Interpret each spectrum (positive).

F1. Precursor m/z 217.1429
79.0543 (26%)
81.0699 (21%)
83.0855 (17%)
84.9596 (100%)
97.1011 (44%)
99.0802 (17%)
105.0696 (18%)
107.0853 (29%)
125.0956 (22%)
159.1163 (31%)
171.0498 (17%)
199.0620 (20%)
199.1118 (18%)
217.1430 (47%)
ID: Ion C11H21O4+, likely [M+H]+ of C11H20O4; structure open. It comes off at 251 s.

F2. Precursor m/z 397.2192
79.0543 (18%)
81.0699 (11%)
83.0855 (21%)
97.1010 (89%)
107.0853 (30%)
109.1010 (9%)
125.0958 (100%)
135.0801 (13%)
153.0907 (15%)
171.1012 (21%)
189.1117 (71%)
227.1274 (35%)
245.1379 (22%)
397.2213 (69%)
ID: Best ion formula, uncertain: C19H34NaO7+. Another ion of the same compound would help confirm this. It comes off at 259 s.
Peak assignments: 79.0543 C6H7+; 81.0699 C6H9+; 83.0855 C6H11+; 97.1010 C7H13+; 107.0853 C8H11+; 109.1010 C8H13+; 125.0958 C8H13O+; 135.0801 C9H11O+; 153.0907 C9H13O2+; 171.1012 C9H15O3+; 189.1117 C9H17O4+; 227.1274 C12H19O4+ loss of C7H15NaO3; 245.1379 C12H21O5+ loss of C7H13NaO2; 397.2213 C19H34NaO7+ precursor

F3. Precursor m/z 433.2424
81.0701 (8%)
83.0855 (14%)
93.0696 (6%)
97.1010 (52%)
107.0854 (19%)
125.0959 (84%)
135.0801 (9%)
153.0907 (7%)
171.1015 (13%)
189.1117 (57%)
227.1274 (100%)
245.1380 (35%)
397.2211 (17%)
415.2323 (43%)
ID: Likely magnesium adduct ion: MgC18H39N3O5S+. It comes off at 261 s.

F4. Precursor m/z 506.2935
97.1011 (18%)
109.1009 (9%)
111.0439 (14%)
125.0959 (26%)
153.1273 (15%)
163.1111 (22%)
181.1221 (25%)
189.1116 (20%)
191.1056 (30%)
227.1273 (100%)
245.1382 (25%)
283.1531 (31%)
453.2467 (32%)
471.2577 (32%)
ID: Ion C24H44NO10+, likely [M+NH4]+ of C24H40O10; structure open. It comes off at 266 s.
Peak assignments: 97.1011 C7H13+; 109.1009 C8H13+; 111.0439 C6H7O2+; 125.0959 C8H13O+; 153.1273 C10H17O+; 163.1111 C11H15O+; 181.1221 C11H17O2+; 189.1116 C9H17O4+; 191.1056 C12H15O2+; 227.1273 C12H19O4+; 245.1382 C12H21O5+; 283.1531 C15H23O5+; 453.2467 C24H37O8+ loss of 2 H2O + NH3; 471.2577 C24H39O9+ loss of H2O + NH3

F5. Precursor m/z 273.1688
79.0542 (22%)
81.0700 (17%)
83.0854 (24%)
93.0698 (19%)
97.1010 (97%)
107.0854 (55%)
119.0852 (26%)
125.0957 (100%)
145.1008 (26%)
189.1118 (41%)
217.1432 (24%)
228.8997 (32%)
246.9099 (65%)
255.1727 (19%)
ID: Best ion formula, uncertain: C14H25O5+. It comes off at 267 s.
Peak assignments: 79.0542 C6H7+ loss of C8H18O5; 81.0700 C6H9+ loss of C8H16O5; 83.0854 C6H11+ loss of C8H14O5; 93.0698 C7H9+ loss of C7H16O5; 97.1010 C7H13+ loss of C7H12O5; 107.0854 C8H11+ loss of C6H14O5; 119.0852 C9H11+ loss of C5H14O5; 125.0957 C8H13O+ loss of C6H12O4; 145.1008 C11H13+ loss of C3H12O5; 189.1118 C9H17O4+ loss of C5H8O; 217.1432 C11H21O4+ loss of C3H4O

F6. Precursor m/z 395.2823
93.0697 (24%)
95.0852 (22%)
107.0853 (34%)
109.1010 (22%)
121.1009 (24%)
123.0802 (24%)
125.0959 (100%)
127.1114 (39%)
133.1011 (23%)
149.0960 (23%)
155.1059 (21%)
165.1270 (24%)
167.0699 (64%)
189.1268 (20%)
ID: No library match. Candidate ion formulas, none certain: C20H43O5S+, score 0.41. Low-mass fragments fit 165.1270 C11H17O+, 149.0960 C10H13O+, 127.1114 C8H15O+, 125.0959 C8H13O+, 123.0802 C8H11O+, 121.1009 C9H13+, 109.1010 C8H13+, 107.0853 C8H11+, 95.0852 C7H11+, 93.0697 C7H9+. It comes off at 268 s.

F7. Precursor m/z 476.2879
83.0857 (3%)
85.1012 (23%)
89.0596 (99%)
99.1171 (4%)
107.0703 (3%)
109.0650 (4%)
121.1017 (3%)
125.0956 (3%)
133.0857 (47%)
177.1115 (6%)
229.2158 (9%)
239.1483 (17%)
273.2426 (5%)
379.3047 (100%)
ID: Best ion formula, uncertain: C20H46NO9S+. It comes off at 270 s.
Chance of each structure for C20H42O9S [M+NH4]+: CCCCCCCCCCOCCOCCOCCOCCOCCOS(=O)(=O)O, p=39%; other, p=61%
Peak assignments: 85.1012 C6H13+; 89.0596 C4H9O2+; 177.1115 C8H17O4+; 229.2158 C14H29O2+; 239.1483 C10H23O6+; 273.2426 C16H33O3+; 379.3047 C20H43O6+ loss of H3NO3S

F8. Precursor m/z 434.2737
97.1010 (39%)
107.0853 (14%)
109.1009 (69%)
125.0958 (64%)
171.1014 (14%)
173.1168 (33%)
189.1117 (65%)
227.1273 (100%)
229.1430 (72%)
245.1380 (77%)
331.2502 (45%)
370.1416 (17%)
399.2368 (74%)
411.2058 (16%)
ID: Ion C21H40NO8+, likely [M+NH4]+ of C21H36O8; structure open. It comes off at 275 s.
Peak assignments: 97.1010 C7H13+; 107.0853 C8H11+; 109.1009 C8H13+; 125.0958 C8H13O+; 171.1014 C9H15O3+; 173.1168 C9H17O3+; 189.1117 C9H17O4+; 227.1273 C12H19O4+; 229.1430 C12H21O4+; 245.1380 C12H21O5+ loss of C9H19NO3; 399.2368 C21H35O7+ loss of H2O + NH3

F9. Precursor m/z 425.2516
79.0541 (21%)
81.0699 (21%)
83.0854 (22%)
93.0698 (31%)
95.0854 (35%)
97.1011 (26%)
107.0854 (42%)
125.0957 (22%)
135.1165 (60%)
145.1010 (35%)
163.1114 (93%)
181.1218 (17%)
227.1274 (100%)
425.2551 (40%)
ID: Ion C23H37O7+, likely [M+H]+ of C23H36O7; structure open. It comes off at 276 s.
Peak assignments: 79.0541 C6H7+; 81.0699 C6H9+; 83.0854 C6H11+; 93.0698 C7H9+; 95.0854 C7H11+; 97.1011 C7H13+; 107.0854 C8H11+; 125.0957 C8H13O+; 135.1165 C10H15+; 145.1010 C11H13+; 163.1114 C11H15O+; 181.1218 C11H17O2+; 227.1274 C12H19O4+ loss of C11H18O3; 425.2551 C23H37O7+ precursor

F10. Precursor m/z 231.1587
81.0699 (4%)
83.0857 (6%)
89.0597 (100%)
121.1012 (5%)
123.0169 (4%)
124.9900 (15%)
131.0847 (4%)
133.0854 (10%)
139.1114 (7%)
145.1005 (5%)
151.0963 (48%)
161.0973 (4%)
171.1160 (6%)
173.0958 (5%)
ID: Ion C12H23O4+, likely [M+H]+ of C12H22O4; structure open. Class: Organooxygen compounds. It comes off at 282 s.
Chance of each structure for C12H22O4 [M+H]+: 2-[2-(2-hex-5-ynoxyethoxy)ethoxy]ethanol, C#CCCCCOCCOCCOCCO, p=18%; 2,5,8,11-tetraoxabicyclo[10.4.0]hexadecane, C1CCC2OCCOCCOCCOC2C1, p=4%; OCCOCCOCCOC1C=CCCC1 (in silico), p=3%; other, p=75%
Peak assignments: 81.0699 C6H9+ loss of C6H14O4; 83.0857 C6H11+ loss of C6H12O4; 89.0597 C4H9O2+ loss of C8H14O2; 121.1012 C9H13+ loss of C3H10O4; 139.1114 C9H15O+ loss of C3H8O3; 145.1005 C11H13+ loss of CH10O4; 151.0963 C6H15O4+ loss of C6H8

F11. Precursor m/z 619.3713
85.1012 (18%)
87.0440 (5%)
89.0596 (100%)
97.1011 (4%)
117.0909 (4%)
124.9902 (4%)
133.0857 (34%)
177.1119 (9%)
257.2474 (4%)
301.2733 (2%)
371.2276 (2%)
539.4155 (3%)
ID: [M+H]+ of C28H58O12S; a weak lead is CCCCCCCCCCCCOCCOCCOCCOCCOCCOCCOCCOCCOS(=O)(=O)O or something close to it. It comes off at 298 s.
Chance of each structure for C28H58O12S [M+H]+: CCCCCCCCCCCCOCCOCCOCCOCCOCCOCCOCCOCCOS(=O)(=O)O, p=60%; other, p=40%
Peak assignments: 85.1012 C6H13+; 87.0440 C4H7O2+; 89.0596 C4H9O2+; 117.0909 C6H13O2+; 177.1119 C8H17O4+

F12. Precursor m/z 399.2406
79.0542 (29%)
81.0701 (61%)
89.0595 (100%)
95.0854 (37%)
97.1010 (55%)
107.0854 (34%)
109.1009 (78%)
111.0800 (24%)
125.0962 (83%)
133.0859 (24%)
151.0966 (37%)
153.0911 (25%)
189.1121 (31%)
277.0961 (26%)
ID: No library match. No confident formula. Low-mass fragments fit 153.0911 C9H13O2+, 151.0966 C6H15O4+, 125.0962 C8H13O+, 111.0800 C7H11O+, 109.1009 C8H13+, 107.0854 C8H11+, 97.1010 C7H13+, 95.0854 C7H11+, 89.0595 C4H9O2+, 81.0701 C6H9+, 79.0542 C6H7+. It comes off at 307 s.

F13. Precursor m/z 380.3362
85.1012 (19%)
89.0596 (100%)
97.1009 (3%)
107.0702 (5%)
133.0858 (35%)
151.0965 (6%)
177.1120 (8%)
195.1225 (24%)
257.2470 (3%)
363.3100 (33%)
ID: [M+NH4]+ of C20H42O5; probably 3,6,9,12-Tetraoxatetracosan-1-ol, CCCCCCCCCCCCOCCOCCOCCOCCO or a near isomer. Class: Organooxygen compounds. It comes off at 317 s.
Chance of each structure for C20H42O5 [M+NH4]+: 3,6,9,12-Tetraoxatetracosan-1-ol, CCCCCCCCCCCCOCCOCCOCCOCCO, p=83%; 2-[2-[2-[2-(3-methylundecoxy)ethoxy]ethoxy]ethoxy]ethanol, CCCCCCCCC(C)CCOCCOCCOCCOCCO, p=6%; other, p=11%
Peak assignments: 85.1012 C6H13+; 107.0702 C4H11O3+; 151.0965 C6H15O4+; 195.1225 C8H19O5+ loss of C12H27N; 363.3100 C20H43O5+ loss of NH3

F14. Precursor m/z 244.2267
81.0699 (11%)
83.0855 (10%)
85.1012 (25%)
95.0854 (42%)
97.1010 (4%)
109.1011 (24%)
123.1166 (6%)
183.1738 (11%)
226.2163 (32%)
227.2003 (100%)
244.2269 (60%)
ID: [M+H]+ of C14H29NO2; a weak lead is N-lauroylethanolamine, CCCCCCCCCCCC(=O)NCCO or something close to it. Class: Organonitrogen compounds. It comes off at 319 s.
Chance of each structure for C14H29NO2 [M+H]+: N-lauroylethanolamine, CCCCCCCCCCCC(=O)NCCO, p=52%; N-(3-hydroxypropyl)undecanamide, CCCCCCCCCCC(=O)NCCCO, p=11%; 2-aminoethyl dodecanoate, CCCCCCCCCCCC(=O)OCCN, p=5%; other, p=32%
Peak assignments: 81.0699 C6H9+ loss of C8H21NO2; 83.0855 C6H11+ loss of C8H19NO2; 85.1012 C6H13+ loss of C8H17NO2; 95.0854 C7H11+ loss of C7H19NO2; 97.1010 C7H13+ loss of C7H17NO2; 109.1011 C8H13+ loss of C6H17NO2; 123.1166 C9H15+ loss of C5H15NO2; 183.1738 C12H23O+ loss of C2H7NO; 226.2163 C14H28NO+ loss of H2O; 227.2003 C14H27O2+ loss of NH3; 244.2269 C14H30NO2+ precursor

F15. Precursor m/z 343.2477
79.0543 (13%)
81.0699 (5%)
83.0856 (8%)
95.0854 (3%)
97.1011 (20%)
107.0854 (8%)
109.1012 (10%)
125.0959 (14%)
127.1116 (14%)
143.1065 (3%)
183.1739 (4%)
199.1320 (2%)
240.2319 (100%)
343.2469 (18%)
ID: Best ion formula, uncertain: C19H35O5+. Another ion of the same compound would help confirm this. Some main peaks are unassigned, so the spectrum may be mixed. It comes off at 325 s.

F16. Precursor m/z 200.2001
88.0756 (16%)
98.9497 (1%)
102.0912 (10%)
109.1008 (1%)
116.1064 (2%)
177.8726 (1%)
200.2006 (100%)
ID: [M+H]+ of C12H25NO; probably Dodecanamide, CCCCCCCCCCCC(N)=O or a near isomer. It comes off at 336 s.
Chance of each structure for C12H25NO [M+H]+: Dodecanamide, CCCCCCCCCCCC(N)=O, p=81%; other, p=19%
Peak assignments: 88.0756 C4H10NO+ loss of C8H16; 102.0912 C5H12NO+ loss of C7H14; 109.1008 C8H13+ loss of C4H13NO; 116.1064 C6H14NO+ loss of C6H12; 200.2006 C12H26NO+ precursor

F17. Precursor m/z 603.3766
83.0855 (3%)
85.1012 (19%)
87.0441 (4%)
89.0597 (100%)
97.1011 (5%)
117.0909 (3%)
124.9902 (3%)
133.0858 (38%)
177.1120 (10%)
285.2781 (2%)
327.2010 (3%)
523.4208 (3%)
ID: [M+H]+ of C28H58O11S; a weak lead is CCCCCCCCCCCCCCOCCOCCOCCOCCOCCOCCOCCOS(=O)(=O)O or something close to it. Class: Organic sulfuric acids and derivatives. It comes off at 343 s.
Chance of each structure for C28H58O11S [M+H]+: CCCCCCCCCCCCCCOCCOCCOCCOCCOCCOCCOCCOS(=O)(=O)O, p=53%; other, p=47%
Peak assignments: 85.1012 C6H13+; 87.0441 C4H7O2+; 89.0597 C4H9O2+; 97.1011 C7H13+; 177.1120 C8H17O4+

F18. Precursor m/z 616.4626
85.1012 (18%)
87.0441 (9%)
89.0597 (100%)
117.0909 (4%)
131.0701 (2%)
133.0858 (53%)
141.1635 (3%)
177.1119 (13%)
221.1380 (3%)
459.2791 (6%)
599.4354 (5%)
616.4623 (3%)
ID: [M+NH4]+ of C30H62O11; a weak lead is CCCCCCCCCCOCCOCCOCCOCCOCCOCCOCCOCCOCCOCCO or something close to it. It comes off at 350 s.
Chance of each structure for C30H62O11 [M+NH4]+: CCCCCCCCCCOCCOCCOCCOCCOCCOCCOCCOCCOCCOCCO, p=61%; other, p=39%
Peak assignments: 85.1012 C6H13+; 87.0441 C4H7O2+; 89.0597 C4H9O2+; 177.1119 C8H17O4+; 459.2791 C20H43O11+ loss of C10H23N; 599.4354 C30H63O11+ loss of NH3; 616.4623 C30H66NO11+ precursor

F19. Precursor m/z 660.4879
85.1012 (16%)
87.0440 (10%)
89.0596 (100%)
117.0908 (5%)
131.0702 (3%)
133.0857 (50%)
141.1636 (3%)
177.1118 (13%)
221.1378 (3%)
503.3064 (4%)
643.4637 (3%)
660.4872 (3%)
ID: [M+NH4]+ of C32H66O12; a weak lead is CCCCCCCCCCOCCOCCOCCOCCOCCOCCOCCOCCOCCOCCOCCO or something close to it. It comes off at 350 s.
Chance of each structure for C32H66O12 [M+NH4]+: CCCCCCCCCCOCCOCCOCCOCCOCCOCCOCCOCCOCCOCCOCCO, p=60%; other, p=40%
Peak assignments: 85.1012 C6H13+; 87.0440 C4H7O2+; 89.0596 C4H9O2+; 117.0908 C6H13O2+; 177.1118 C8H17O4+; 660.4872 C32H70NO12+ precursor

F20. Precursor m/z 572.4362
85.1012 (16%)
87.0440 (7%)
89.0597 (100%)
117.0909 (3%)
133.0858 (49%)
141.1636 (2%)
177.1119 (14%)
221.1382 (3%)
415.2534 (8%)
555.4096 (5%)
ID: [M+NH4]+ of C28H58O10; a weak lead is CCCCCCCCCCOCCOCCOCCOCCOCCOCCOCCOCCOCCO or something close to it. Class: Organooxygen compounds. It comes off at 350 s.
Chance of each structure for C28H58O10 [M+NH4]+: CCCCCCCCCCOCCOCCOCCOCCOCCOCCOCCOCCOCCO, p=52%; CC(C)CCCCCCCOCCOCCOCCOCCOCCOCCOCCOCCOCCO, p=4%; other, p=44%
Peak assignments: 85.1012 C6H13+; 87.0440 C4H7O2+; 89.0597 C4H9O2+; 177.1119 C8H17O4+; 415.2534 C18H39O10+ loss of C10H23N; 555.4096 C28H59O10+ loss of NH3

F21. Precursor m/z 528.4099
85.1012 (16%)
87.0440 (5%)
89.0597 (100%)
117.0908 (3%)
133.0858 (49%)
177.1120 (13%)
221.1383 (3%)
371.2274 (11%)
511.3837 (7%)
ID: [M+NH4]+ of C26H54O9; a weak lead is CCCCCCCCCCOCCOCCOCCOCCOCCOCCOCCOCCO or something close to it. Class: Organooxygen compounds. It comes off at 351 s.
Chance of each structure for C26H54O9 [M+NH4]+: CCCCCCCCCCOCCOCCOCCOCCOCCOCCOCCOCCO, p=70%; other, p=30%
Peak assignments: 85.1012 C6H13+; 87.0440 C4H7O2+; 89.0597 C4H9O2+; 177.1120 C8H17O4+; 371.2274 C16H35O9+ loss of C10H23N; 511.3837 C26H55O9+ loss of NH3

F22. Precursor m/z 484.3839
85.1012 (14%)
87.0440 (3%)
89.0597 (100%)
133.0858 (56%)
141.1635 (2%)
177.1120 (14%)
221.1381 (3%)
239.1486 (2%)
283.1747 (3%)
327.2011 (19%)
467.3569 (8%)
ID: [M+NH4]+ of C24H50O8; a weak lead is CCCCCCCCCCOCCOCCOCCOCCOCCOCCOCCO or something close to it. It comes off at 351 s.
Chance of each structure for C24H50O8 [M+NH4]+: CCCCCCCCCCOCCOCCOCCOCCOCCOCCOCCO, p=65%; other, p=35%
Peak assignments: 85.1012 C6H13+; 89.0597 C4H9O2+; 177.1120 C8H17O4+; 327.2011 C14H31O8+ loss of C10H23N; 467.3569 C24H51O8+ loss of NH3

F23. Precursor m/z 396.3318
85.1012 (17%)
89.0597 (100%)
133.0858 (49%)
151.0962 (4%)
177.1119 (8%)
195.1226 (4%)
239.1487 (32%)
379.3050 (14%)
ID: [M+NH4]+ of C20H42O6; a weak lead is 2-[2-[2-[2-(2-decoxyethoxy)ethoxy]ethoxy]ethoxy]ethanol, CCCCCCCCCCOCCOCCOCCOCCOCCO or something close to it. Class: Organooxygen compounds. It comes off at 353 s.
Chance of each structure for C20H42O6 [M+NH4]+: 2-[2-[2-[2-(2-decoxyethoxy)ethoxy]ethoxy]ethoxy]ethanol, CCCCCCCCCCOCCOCCOCCOCCOCCO, p=51%; CCCCC(C)CCCCOCCOCCOCCOCCOCCO, p=6%; CCCCCCC(C)CCOCCOCCOCCOCCOCCO, p=5%; CC(C)CCCCCCCOCCOCCOCCOCCOCCO, p=4%; CCCCCC(C)CCCOCCOCCOCCOCCOCCO, p=4%; other, p=30%
Peak assignments: 85.1012 C6H13+; 89.0597 C4H9O2+; 151.0962 C6H15O4+; 177.1119 C8H17O4+; 239.1487 C10H23O6+ loss of C10H23N; 379.3050 C20H43O6+ loss of NH3

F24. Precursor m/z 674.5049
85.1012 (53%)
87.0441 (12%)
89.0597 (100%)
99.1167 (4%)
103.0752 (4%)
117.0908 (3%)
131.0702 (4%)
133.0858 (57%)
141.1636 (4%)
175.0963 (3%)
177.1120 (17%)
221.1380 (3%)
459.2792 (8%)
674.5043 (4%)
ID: [M+NH4]+ of C33H68O12; a weak lead is CCCCCCCCCCCOCCOCCOCCOCCOCCOCCOCCOCCOCCOCCOCCO or something close to it. Class: Organooxygen compounds. It comes off at 368 s.
Chance of each structure for C33H68O12 [M+NH4]+: CCCCCCCCCCCOCCOCCOCCOCCOCCOCCOCCOCCOCCOCCOCCO, p=60%; other, p=40%
Peak assignments: 85.1012 C6H13+; 87.0441 C4H7O2+; 89.0597 C4H9O2+; 99.1167 C7H15+; 103.0752 C5H11O2+; 141.1636 C10H21+; 177.1120 C8H17O4+; 459.2792 C20H43O11+; 674.5043 C33H72NO12+ precursor

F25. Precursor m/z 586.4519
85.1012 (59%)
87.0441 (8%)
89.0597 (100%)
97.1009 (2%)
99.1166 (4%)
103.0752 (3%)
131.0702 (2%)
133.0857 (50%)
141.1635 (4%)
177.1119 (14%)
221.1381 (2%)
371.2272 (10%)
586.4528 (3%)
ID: [M+NH4]+ of C29H60O10; a weak lead is CCCCCCCCCCCOCCOCCOCCOCCOCCOCCOCCOCCOCCO or something close to it. It comes off at 371 s.
Chance of each structure for C29H60O10 [M+NH4]+: CCCCCCCCCCCOCCOCCOCCOCCOCCOCCOCCOCCOCCO, p=69%; other, p=31%
Peak assignments: 85.1012 C6H13+; 87.0441 C4H7O2+; 89.0597 C4H9O2+; 99.1166 C7H15+; 177.1119 C8H17O4+; 371.2272 C16H35O9+; 586.4528 C29H64NO10+ precursor

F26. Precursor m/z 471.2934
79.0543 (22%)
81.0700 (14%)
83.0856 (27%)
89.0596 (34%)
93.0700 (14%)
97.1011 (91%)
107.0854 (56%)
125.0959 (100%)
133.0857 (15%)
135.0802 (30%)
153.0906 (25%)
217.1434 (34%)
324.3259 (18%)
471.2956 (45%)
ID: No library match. Candidate ion formulas, none certain: C25H43O8+, score 0.25. Low-mass fragments fit 135.0802 C9H11O+, 125.0959 C8H13O+, 107.0854 C8H11+, 97.1011 C7H13+, 93.0700 C7H9+, 89.0596 C4H9O2+, 83.0856 C6H11+, 81.0700 C6H9+, 79.0543 C6H7+. It comes off at 372 s.

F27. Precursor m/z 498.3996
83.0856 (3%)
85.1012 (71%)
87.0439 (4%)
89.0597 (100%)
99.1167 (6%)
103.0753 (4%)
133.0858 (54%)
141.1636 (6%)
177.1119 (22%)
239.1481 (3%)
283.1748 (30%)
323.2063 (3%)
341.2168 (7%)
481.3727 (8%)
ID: [M+NH4]+ of C25H52O8; a weak lead is CCCCCCCCCCCOCCOCCOCCOCCOCCOCCOCCO or something close to it. Class: Organooxygen compounds. It comes off at 372 s.
Chance of each structure for C25H52O8 [M+NH4]+: CCCCCCCCCCCOCCOCCOCCOCCOCCOCCOCCO, p=53%; other, p=47%
Peak assignments: 85.1012 C6H13+; 87.0439 C4H7O2+; 89.0597 C4H9O2+; 99.1167 C7H15+; 141.1636 C10H21+; 177.1119 C8H17O4+; 283.1748 C12H27O7+; 341.2168 C15H33O8+ loss of C10H23N; 481.3727 C25H53O8+ loss of NH3

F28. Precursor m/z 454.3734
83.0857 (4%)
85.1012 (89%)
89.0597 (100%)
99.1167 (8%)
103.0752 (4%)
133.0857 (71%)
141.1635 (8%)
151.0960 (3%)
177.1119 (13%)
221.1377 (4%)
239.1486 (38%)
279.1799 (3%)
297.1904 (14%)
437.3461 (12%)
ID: Ion C23H52NO7+, likely [M+NH4]+ of C23H48O7; structure open. It comes off at 373 s.
Chance of each structure for C23H48O7 [M+NH4]+: CCCCCCCCCCCOCCOCCOCCOCCOCCOCCO, p=10%; CCCCCCCCCCOCC(C)OCCOCCOCCOCCOCCO (in silico), p=10%; other, p=80%
Peak assignments: 85.1012 C6H13+; 89.0597 C4H9O2+; 99.1167 C7H15+; 103.0752 C5H11O2+; 141.1635 C10H21+; 177.1119 C8H17O4+; 239.1486 C10H23O6+; 297.1904 C13H29O7+ loss of C10H23N; 437.3461 C23H49O7+ loss of NH3

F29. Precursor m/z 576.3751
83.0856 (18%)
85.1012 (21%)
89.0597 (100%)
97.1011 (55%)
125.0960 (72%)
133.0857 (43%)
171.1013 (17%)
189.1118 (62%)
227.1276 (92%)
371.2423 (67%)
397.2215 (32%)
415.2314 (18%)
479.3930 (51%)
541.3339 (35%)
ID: Best ion formula, uncertain: C29H54NO10+. It comes off at 377 s.
Peak assignments: 83.0856 C6H11+; 85.1012 C6H13+; 89.0597 C4H9O2+; 97.1011 C7H13+; 125.0960 C8H13O+; 171.1013 C9H15O3+; 189.1118 C9H17O4+; 227.1276 C12H19O4+; 371.2423 C20H35O6+; 415.2314 C21H35O8+ loss of C8H19NO2

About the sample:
Species named by the depositors: Homo sapiens
Acquired on: Q Exactive
This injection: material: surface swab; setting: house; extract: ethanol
Project: Homechem LCMS data
